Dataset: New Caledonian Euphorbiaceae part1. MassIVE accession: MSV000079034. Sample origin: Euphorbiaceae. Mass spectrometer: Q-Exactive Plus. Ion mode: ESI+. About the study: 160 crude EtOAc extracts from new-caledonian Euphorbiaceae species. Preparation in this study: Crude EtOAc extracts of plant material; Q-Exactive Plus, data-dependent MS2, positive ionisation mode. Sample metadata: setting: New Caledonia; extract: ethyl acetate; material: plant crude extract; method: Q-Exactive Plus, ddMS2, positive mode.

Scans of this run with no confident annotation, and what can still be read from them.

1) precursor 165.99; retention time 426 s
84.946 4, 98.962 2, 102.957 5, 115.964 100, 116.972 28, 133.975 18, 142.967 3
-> Likely inorganic or metal-containing ion. Confidence 0.80.

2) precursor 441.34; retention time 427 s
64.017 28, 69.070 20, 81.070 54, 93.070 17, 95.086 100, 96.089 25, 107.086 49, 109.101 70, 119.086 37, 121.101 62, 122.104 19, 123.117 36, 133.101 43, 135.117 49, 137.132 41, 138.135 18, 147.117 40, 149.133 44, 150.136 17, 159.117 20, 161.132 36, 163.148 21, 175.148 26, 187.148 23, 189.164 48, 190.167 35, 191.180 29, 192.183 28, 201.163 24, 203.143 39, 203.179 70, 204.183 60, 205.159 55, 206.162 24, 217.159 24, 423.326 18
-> Fragments with one fitting formula: 163.148 C12H19+, 161.132 C12H17+, 149.133 C11H17+, 137.132 C10H17+, 119.086 C9H11+, 109.101 C8H13+, 107.086 C8H11+, 95.086 C7H11+, 93.070 C7H9+, 81.070 C6H9+, 69.070 C5H9+.

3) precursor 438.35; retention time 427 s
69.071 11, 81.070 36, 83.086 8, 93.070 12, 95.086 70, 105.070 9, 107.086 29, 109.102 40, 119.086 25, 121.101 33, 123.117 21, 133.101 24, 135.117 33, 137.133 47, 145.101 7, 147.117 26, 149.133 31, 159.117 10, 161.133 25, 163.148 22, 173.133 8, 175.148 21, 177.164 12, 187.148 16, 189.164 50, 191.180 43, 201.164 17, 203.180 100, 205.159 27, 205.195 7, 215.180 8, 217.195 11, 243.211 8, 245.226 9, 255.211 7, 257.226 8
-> Fragments with one fitting formula: 173.133 C13H17+, 163.148 C12H19+, 161.133 C12H17+, 149.133 C11H17+, 137.133 C10H17+, 119.086 C9H11+, 109.102 C8H13+, 107.086 C8H11+, 105.070 C8H9+, 95.086 C7H11+, 93.070 C7H9+, 83.086 C6H11+, 81.070 C6H9+, 69.071 C5H9+.

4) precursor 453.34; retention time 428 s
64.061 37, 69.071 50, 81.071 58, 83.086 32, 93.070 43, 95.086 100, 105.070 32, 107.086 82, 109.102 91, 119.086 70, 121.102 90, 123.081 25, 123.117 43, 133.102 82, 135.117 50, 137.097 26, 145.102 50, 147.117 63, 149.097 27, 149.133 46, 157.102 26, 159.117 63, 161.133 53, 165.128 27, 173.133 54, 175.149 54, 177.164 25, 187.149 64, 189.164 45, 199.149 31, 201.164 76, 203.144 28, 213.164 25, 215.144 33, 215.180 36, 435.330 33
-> Fragments with one fitting formula: 173.133 C13H17+, 165.128 C11H17O+, 161.133 C12H17+, 157.102 C12H13+, 149.133 C11H17+, 149.097 C10H13O+, 137.097 C9H13O+, 123.081 C8H11O+, 119.086 C9H11+, 109.102 C8H13+, 107.086 C8H11+, 105.070 C8H9+, 95.086 C7H11+, 93.070 C7H9+, 83.086 C6H11+, 81.071 C6H9+, 69.071 C5H9+.

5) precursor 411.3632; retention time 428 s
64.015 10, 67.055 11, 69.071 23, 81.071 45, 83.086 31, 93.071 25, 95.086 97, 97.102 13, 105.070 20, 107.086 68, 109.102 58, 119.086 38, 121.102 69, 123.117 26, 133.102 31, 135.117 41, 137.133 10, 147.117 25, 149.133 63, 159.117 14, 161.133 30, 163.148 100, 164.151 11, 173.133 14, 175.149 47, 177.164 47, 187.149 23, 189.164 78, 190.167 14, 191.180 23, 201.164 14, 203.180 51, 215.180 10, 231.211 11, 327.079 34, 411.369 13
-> Fragments with one fitting formula: 173.133 C13H17+, 163.148 C12H19+, 161.133 C12H17+, 149.133 C11H17+, 137.133 C10H17+, 119.086 C9H11+, 109.102 C8H13+, 107.086 C8H11+, 105.070 C8H9+, 97.102 C7H13+, 95.086 C7H11+, 93.071 C7H9+, 83.086 C6H11+, 81.071 C6H9+, 69.071 C5H9+, 67.055 C5H7+.

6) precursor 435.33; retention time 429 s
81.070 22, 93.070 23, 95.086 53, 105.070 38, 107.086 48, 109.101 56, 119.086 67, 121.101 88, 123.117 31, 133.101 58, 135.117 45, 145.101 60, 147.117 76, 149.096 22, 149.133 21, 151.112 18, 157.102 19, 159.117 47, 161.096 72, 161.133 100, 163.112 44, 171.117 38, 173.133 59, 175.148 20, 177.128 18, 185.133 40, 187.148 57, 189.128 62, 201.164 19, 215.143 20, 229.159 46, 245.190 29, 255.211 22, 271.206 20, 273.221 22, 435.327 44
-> Fragments with one fitting formula: 173.133 C13H17+, 171.117 C13H15+, 161.133 C12H17+, 157.102 C12H13+, 149.133 C11H17+, 119.086 C9H11+, 109.101 C8H13+, 107.086 C8H11+, 105.070 C8H9+, 95.086 C7H11+, 93.070 C7H9+, 81.070 C6H9+.

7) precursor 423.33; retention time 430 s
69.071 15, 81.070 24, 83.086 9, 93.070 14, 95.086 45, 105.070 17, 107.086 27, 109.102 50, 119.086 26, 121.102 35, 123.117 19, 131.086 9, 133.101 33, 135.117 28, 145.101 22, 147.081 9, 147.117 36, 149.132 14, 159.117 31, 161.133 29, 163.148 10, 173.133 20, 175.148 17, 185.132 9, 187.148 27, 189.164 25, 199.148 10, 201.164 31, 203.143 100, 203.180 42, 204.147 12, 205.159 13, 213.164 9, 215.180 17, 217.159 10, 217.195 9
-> Fragments with one fitting formula: 173.133 C13H17+, 163.148 C12H19+, 161.133 C12H17+, 149.132 C11H17+, 131.086 C10H11+, 119.086 C9H11+, 109.102 C8H13+, 107.086 C8H11+, 105.070 C8H9+, 95.086 C7H11+, 93.070 C7H9+, 83.086 C6H11+, 81.070 C6H9+, 69.071 C5H9+.

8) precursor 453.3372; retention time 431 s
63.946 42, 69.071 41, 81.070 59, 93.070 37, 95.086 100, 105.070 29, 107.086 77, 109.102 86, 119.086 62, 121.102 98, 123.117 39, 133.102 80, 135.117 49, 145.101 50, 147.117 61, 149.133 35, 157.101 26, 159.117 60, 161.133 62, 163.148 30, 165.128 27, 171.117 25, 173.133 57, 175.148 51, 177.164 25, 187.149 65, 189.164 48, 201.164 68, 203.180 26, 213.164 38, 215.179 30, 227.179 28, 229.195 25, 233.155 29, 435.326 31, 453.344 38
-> Fragments with one fitting formula: 173.133 C13H17+, 171.117 C13H15+, 163.148 C12H19+, 161.133 C12H17+, 157.101 C12H13+, 149.133 C11H17+, 119.086 C9H11+, 109.102 C8H13+, 107.086 C8H11+, 105.070 C8H9+, 95.086 C7H11+, 93.070 C7H9+, 81.070 C6H9+, 69.071 C5H9+. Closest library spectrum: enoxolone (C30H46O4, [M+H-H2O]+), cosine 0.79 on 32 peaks; too weak to name it.

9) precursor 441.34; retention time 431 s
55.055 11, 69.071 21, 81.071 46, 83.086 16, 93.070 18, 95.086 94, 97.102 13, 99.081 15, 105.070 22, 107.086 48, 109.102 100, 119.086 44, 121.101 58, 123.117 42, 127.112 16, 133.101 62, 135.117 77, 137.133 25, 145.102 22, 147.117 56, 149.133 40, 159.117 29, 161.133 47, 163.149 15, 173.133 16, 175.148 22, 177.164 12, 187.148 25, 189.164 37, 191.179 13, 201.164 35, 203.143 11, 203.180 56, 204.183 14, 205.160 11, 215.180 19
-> Fragments with one fitting formula: 173.133 C13H17+, 163.149 C12H19+, 161.133 C12H17+, 149.133 C11H17+, 137.133 C10H17+, 119.086 C9H11+, 109.102 C8H13+, 107.086 C8H11+, 105.070 C8H9+, 99.081 C6H11O+, 97.102 C7H13+, 95.086 C7H11+, 93.070 C7H9+, 83.086 C6H11+, 81.071 C6H9+, 69.071 C5H9+, 55.055 C4H7+.

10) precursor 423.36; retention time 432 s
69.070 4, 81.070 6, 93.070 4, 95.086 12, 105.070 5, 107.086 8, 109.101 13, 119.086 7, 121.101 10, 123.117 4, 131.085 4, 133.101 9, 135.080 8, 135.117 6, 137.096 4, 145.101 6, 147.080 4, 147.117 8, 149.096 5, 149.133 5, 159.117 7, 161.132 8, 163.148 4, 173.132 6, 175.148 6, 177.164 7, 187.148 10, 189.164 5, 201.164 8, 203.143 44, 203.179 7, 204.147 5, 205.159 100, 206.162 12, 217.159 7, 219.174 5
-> Fragments with one fitting formula: 173.132 C13H17+, 161.132 C12H17+, 119.086 C9H11+, 109.101 C8H13+, 107.086 C8H11+, 95.086 C7H11+, 81.070 C6H9+.

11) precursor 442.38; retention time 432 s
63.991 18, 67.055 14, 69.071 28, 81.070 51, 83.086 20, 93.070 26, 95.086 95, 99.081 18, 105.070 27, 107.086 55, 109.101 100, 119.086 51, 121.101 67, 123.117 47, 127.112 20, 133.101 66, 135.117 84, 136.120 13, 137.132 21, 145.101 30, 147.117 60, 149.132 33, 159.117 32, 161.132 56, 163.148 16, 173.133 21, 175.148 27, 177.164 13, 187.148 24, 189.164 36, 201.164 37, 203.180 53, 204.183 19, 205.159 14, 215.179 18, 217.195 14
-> Fragments with one fitting formula: 173.133 C13H17+, 163.148 C12H19+, 161.132 C12H17+, 149.132 C11H17+, 137.132 C10H17+, 119.086 C9H11+, 109.101 C8H13+, 107.086 C8H11+, 105.070 C8H9+, 99.081 C6H11O+, 95.086 C7H11+, 93.070 C7H9+, 83.086 C6H11+, 81.070 C6H9+, 69.071 C5H9+, 67.055 C5H7+.

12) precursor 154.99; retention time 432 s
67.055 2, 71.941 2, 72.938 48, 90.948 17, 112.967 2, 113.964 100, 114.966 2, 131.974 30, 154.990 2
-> Likely inorganic or metal-containing ion. Confidence 0.80.

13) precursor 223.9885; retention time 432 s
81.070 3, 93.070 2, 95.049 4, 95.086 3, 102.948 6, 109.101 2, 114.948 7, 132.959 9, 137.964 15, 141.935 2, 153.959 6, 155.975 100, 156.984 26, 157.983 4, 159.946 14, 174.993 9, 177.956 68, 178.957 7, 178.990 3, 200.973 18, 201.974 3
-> Likely inorganic or metal-containing ion. Confidence 0.80.

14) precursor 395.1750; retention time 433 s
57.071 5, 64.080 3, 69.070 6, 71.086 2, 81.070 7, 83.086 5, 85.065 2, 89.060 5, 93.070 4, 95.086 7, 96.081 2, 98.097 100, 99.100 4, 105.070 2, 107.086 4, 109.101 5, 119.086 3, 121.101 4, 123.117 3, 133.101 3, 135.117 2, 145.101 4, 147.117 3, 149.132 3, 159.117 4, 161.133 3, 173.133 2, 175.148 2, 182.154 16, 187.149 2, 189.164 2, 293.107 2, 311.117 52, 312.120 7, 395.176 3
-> Fragments with one fitting formula: 98.097 C6H12N+, 95.086 C7H11+, 81.070 C6H9+, 69.070 C5H9+, 57.071 C4H9+.

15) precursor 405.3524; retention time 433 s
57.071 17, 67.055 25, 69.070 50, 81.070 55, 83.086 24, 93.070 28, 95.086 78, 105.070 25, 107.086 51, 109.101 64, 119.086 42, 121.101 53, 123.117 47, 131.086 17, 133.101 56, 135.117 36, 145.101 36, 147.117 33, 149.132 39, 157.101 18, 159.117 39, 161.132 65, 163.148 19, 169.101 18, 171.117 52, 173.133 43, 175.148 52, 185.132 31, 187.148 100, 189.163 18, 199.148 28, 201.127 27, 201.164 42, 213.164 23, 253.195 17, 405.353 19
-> Fragments with one fitting formula: 173.133 C13H17+, 171.117 C13H15+, 169.101 C13H13+, 163.148 C12H19+, 161.132 C12H17+, 157.101 C12H13+, 149.132 C11H17+, 131.086 C10H11+, 119.086 C9H11+, 109.101 C8H13+, 107.086 C8H11+, 105.070 C8H9+, 95.086 C7H11+, 93.070 C7H9+, 83.086 C6H11+, 81.070 C6H9+, 69.070 C5H9+, 67.055 C5H7+, 57.071 C4H9+.

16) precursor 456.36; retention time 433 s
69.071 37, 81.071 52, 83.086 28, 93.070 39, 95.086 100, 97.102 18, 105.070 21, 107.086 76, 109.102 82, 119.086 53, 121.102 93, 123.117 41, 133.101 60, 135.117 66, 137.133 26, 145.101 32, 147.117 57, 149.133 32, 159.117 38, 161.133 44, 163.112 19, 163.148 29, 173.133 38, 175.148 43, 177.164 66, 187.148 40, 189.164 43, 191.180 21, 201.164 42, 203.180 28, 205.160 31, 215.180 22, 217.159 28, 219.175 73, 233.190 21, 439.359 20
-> Fragments with one fitting formula: 173.133 C13H17+, 163.148 C12H19+, 161.133 C12H17+, 149.133 C11H17+, 137.133 C10H17+, 119.086 C9H11+, 109.102 C8H13+, 107.086 C8H11+, 105.070 C8H9+, 97.102 C7H13+, 95.086 C7H11+, 93.070 C7H9+, 83.086 C6H11+, 81.071 C6H9+, 69.071 C5H9+.
